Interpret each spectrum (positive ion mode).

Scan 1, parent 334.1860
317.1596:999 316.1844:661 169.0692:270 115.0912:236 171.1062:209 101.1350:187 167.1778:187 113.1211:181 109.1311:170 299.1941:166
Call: Precursor loses NH3 to 317.1596. Formula: undetermined. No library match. tR 800 s.

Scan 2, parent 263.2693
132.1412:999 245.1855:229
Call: Best ion formula, uncertain: C14H35N2O2+. This scan alone may not settle the call. Some main peaks are unassigned, so the spectrum may be mixed. tR 802 s.

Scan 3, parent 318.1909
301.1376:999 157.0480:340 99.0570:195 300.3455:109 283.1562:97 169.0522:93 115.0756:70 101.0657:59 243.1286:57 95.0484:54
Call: Ion formula C15H28NO6+; adduct and structure open. This scan alone may not settle the call. Some main peaks are unassigned, so the spectrum may be mixed. tR 819 s.

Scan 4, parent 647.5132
184.0846:999[C8H12N2O3+•] 629.4902:140 517.3754:31
Call: Best ion formula, uncertain: C35H72N2O6P+. This scan alone may not settle the call. tR 824 s.

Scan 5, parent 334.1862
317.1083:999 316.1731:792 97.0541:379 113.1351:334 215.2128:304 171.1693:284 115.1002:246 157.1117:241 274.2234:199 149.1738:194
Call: Ion formula C15H28NO7+; adduct and structure open. This scan alone may not settle the call. tR 827 s.

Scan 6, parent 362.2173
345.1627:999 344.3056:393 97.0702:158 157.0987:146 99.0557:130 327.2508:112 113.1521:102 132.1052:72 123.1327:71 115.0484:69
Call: Ion formula C17H32NO7+; adduct and structure open. This scan alone may not settle the call. tR 831 s.

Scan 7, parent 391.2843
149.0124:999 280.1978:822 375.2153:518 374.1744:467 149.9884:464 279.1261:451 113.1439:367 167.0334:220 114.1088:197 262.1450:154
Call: Best ion formula, uncertain: C24H39O4+. Some main peaks are unassigned, so the spectrum may be mixed. tR 832 s.

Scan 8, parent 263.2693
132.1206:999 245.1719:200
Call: Best ion formula, uncertain: C14H35N2O2+. This scan alone may not settle the call. Some main peaks are unassigned, so the spectrum may be mixed. tR 833 s.

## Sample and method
Instrument: LTQ Velos ETD
Method: LC-MS/MS lipidomics positive mode
Run type: pooled QC
Dataset: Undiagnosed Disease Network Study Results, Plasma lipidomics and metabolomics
